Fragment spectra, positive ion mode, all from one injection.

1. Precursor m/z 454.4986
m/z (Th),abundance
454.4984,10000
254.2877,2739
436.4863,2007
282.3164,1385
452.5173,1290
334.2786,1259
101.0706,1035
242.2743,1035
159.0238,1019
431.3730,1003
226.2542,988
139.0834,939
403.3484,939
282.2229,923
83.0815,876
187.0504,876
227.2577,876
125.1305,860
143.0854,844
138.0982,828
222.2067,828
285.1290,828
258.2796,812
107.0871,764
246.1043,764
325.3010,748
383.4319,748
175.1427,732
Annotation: Best ion formula, uncertain: C30H64NO+. tR 11.2 min.

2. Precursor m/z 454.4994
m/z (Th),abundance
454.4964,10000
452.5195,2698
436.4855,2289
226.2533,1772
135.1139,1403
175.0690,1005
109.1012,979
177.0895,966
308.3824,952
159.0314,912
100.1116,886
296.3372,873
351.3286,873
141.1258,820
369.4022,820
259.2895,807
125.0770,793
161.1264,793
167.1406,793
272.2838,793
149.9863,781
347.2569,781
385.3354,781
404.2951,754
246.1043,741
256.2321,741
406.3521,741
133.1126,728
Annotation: Ion formula C30H64NO+; adduct and structure open. A better scan would help confirm this. tR 10.8 min.

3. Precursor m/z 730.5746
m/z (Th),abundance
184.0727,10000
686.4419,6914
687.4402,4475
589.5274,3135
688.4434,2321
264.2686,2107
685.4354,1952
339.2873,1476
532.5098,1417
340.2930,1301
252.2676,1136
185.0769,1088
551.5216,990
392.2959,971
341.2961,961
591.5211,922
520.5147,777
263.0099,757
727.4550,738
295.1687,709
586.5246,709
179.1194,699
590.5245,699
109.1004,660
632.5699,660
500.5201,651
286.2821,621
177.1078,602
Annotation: Best ion formula, uncertain: C41H81NO7P+. tR 11.4 min.

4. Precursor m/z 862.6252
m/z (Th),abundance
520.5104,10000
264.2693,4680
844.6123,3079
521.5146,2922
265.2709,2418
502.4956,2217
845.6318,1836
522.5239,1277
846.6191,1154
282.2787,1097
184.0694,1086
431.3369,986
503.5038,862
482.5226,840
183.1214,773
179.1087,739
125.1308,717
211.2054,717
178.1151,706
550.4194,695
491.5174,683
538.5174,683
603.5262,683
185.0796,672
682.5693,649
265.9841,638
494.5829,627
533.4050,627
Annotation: Likely the lipid Hex2Cer 34:1;O2 (C46H87NO13, [M+H]+). tR 10.6 min.
Assigned peaks: 185.0796 C9H13O4+; 211.2054 C14H27O+; 264.2693 C18H34N+; 282.2787 C18H36NO+; 431.3369 C24H47O6+; 491.5174 C34H67O+; 502.4956 C34H64NO+; 520.5104 C34H66NO2+; 522.5239 C34H68NO2+; 533.4050 C29H57O8+; 538.5174 C34H68NO3+; 844.6123 C46H86NO12+ (loss of H2O)

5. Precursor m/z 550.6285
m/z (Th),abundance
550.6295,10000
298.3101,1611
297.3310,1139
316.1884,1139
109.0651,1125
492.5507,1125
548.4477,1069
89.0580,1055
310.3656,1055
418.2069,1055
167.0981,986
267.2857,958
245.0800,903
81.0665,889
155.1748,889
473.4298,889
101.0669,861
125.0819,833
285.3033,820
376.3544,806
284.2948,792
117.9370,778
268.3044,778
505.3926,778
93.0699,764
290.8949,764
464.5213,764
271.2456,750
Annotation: Best ion formula, uncertain: C38H80N+. tR 11.4 min.

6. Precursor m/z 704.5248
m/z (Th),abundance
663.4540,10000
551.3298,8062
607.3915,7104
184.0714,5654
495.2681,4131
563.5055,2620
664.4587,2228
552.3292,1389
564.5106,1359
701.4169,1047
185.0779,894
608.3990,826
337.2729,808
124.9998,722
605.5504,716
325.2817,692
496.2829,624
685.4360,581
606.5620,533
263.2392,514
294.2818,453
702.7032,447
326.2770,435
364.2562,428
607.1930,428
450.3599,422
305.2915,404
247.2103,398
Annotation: Best ion formula, uncertain: C38H75NO8P+. Much of the strong signal is not assigned to this ion. tR 11.0 min.

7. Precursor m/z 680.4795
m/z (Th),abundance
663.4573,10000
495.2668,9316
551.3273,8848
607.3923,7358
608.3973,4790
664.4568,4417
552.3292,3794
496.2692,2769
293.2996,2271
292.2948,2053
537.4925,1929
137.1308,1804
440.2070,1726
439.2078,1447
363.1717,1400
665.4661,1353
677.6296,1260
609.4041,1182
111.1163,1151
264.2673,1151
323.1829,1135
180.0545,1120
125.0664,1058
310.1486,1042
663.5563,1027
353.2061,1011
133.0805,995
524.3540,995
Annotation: [M+NH4]+ of C42H63O4P, probably Tris(2,4-di-tert-butylphenyl)phosphate, CC(C)(C)c1ccc(OP(=O)(Oc2ccc(C(C)(C)C)cc2C(C)(C)C)Oc2ccc(C(C)(C)C)cc2C(C)(C)C)c(C(C)(C)C)c1. Likely class: Organic phosphoric acids and derivatives. tR 10.9 min.
Assigned peaks: 111.1163 C8H15+; 264.2673 C18H34N+; 495.2668 C30H40O4P+; 537.4925 C37H63NO+•; 551.3273 C34H48O4P+; 607.3923 C38H56O4P+ (loss of C4H11N); 608.3973 C38H57O4P+•; 609.4041 C38H58O4P+ (loss of C4H9N); 663.4573 C42H64O4P+ (loss of NH3); 664.4568 C42H65O4P+•
Chance of each structure for C42H63O4P [M+NH4]+: Tris(2,4-di-tert-butylphenyl)phosphate, CC(C)(C)c1ccc(OP(=O)(Oc2ccc(C(C)(C)C)cc2C(C)(C)C)Oc2ccc(C(C)(C)C)cc2C(C)(C)C)c(C(C)(C)C)c1, p=78%; not listed, p=22%

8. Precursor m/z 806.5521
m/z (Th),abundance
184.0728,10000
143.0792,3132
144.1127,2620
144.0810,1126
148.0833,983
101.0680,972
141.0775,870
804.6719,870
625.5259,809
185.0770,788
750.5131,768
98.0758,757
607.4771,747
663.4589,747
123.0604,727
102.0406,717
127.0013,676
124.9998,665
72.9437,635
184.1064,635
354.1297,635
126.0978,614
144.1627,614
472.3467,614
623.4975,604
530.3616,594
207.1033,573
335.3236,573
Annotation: Best ion formula, uncertain: C42H81NO11P+. tR 11.3 min.
Assigned peaks: 124.9998 C2H6O4P+; 530.3616 C28H53NO6P+; 663.4589 C35H68O9P+

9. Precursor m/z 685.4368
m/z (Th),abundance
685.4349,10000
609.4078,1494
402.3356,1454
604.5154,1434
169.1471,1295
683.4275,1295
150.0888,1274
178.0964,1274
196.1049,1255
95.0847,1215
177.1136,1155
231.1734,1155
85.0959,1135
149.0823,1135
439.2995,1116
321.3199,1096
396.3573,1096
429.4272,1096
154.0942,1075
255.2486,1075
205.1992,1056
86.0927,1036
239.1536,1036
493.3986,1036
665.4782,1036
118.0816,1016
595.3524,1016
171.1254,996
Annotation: Ion formula C42H63NaO4P+; adduct and structure open. Another ion of the same compound would help confirm this. tR 10.9 min.

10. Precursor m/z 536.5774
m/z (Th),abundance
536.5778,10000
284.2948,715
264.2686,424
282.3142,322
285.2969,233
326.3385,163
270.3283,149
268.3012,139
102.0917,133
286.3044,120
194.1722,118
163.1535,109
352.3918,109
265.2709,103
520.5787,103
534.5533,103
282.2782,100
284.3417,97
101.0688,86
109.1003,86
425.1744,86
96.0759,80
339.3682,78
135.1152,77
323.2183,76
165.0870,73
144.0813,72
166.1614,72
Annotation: Best ion formula, uncertain: C36H74NO+. tR 10.7 min.

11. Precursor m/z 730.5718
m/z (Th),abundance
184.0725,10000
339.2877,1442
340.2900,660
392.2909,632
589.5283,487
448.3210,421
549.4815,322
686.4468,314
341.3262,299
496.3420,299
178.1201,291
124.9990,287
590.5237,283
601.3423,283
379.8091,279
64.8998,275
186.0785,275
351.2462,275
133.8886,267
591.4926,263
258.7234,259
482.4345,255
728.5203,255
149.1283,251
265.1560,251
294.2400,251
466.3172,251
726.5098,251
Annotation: Best ion formula, uncertain: C41H81NO7P+. A better scan would help confirm this. tR 10.9 min.
Assigned peaks: 339.2877 C21H39O3+; 392.2909 C20H43NO4P+; 448.3210 C23H47NO5P+; 589.5283 C35H74O4P+

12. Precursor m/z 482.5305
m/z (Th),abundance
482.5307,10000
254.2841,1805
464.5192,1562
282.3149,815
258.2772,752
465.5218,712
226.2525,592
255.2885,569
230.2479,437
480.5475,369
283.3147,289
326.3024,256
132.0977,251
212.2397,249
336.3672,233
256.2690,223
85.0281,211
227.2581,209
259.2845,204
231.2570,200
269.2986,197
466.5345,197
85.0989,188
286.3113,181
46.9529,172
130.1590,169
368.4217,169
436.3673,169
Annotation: Ion C32H68NO+, likely [M+H]+ of C32H67NO; structure open. tR 10.7 min.
Assigned peaks: 130.1590 C8H20N+; 226.2525 C15H32N+; 230.2479 C14H32NO+; 254.2841 C17H36N+; 258.2772 C16H36NO+; 282.3149 C19H40N+; 286.3113 C18H40NO+; 464.5192 C32H66N+ (loss of H2O); 482.5307 precursor
Chance of each structure for C32H67NO [M+H]+: N-hexadecylhexadecan-1-amine oxide, CCCCCCCCCCCCCCCC[NH+]([O-])CCCCCCCCCCCCCCCC, p=26%; CCCCCCCCCCCCCCCCCC[NH+]([O-])CCCCCCCCCCCCCC (in silico), p=5%; not listed, p=69%

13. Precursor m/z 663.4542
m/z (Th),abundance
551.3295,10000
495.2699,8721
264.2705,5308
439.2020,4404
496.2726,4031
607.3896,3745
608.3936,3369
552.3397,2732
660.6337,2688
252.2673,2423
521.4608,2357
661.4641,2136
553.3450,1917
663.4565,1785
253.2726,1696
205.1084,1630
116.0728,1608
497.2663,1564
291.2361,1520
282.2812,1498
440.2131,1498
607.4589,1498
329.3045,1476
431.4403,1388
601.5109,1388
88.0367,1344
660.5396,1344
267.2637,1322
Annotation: Ion formula C42H64O4P+; adduct and structure open. A better scan would help confirm this. tR 10.9 min.

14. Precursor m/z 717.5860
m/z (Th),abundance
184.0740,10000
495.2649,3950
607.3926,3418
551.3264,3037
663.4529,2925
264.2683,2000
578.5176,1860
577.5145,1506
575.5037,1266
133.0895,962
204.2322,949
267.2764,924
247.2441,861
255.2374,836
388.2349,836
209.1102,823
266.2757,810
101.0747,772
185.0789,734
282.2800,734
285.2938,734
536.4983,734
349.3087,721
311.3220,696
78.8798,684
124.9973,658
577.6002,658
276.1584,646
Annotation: Ion formula C40H82N2O6P+; adduct and structure open. A better scan would help confirm this. tR 11.1 min.

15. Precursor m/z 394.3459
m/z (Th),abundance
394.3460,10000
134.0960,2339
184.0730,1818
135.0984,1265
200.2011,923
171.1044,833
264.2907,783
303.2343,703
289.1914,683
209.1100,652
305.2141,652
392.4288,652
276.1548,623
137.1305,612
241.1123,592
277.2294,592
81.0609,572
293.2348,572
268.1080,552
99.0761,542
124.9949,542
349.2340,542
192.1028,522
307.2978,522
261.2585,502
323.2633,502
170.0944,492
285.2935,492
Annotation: By mass alone: 134.0960 C9H12N+. tR 10.8 min.

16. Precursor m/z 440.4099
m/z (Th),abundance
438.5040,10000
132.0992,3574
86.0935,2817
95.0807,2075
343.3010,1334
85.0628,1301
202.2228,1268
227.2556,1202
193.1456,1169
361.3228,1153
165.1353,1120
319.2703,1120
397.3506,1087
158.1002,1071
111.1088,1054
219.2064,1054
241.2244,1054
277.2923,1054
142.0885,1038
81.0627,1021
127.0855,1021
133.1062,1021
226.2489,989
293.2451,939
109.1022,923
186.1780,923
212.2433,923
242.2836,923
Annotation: Best ion formula, uncertain: C27H54NO3+. Much of the strong signal is not assigned to this ion. tR 10.8 min.

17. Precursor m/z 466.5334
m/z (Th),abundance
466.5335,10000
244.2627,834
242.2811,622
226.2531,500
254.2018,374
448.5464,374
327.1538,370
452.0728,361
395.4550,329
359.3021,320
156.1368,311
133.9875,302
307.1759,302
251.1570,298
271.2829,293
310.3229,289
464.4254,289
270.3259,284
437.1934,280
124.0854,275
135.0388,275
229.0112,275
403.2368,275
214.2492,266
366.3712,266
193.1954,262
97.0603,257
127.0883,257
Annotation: Best ion formula, uncertain: C32H68N+. A better scan would help confirm this. tR 11.5 min.

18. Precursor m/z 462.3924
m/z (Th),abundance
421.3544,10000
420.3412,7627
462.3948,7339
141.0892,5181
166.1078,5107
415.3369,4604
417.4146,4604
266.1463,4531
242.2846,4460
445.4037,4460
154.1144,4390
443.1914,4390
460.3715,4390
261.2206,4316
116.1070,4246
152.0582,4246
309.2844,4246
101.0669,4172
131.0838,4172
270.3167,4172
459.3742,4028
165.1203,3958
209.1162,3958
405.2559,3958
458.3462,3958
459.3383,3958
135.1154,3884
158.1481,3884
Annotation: Best ion formula, uncertain: C27H53NNaO3+. Another ion of the same compound would help confirm this. tR 10.7 min.

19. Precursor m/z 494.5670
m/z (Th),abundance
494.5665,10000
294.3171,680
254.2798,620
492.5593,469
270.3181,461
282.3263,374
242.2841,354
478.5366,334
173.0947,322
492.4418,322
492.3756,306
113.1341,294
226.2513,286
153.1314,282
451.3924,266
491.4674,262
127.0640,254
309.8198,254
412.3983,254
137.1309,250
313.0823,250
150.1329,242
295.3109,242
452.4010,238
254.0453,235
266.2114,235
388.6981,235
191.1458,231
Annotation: Best ion formula, uncertain: C34H72N+. tR 11.3 min.

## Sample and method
Source given for the study: Pseudomonas aeruginosa group
Acquired on: maXis
Study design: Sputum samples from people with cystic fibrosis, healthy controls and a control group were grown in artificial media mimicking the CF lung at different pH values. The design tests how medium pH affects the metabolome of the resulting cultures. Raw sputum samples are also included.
This injection: setting: pH 6; health: cystic fibrosis; material: sputum culture in artificial CF medium
Dataset: WinCF pH Experiments
Tags: cystic fibrosis
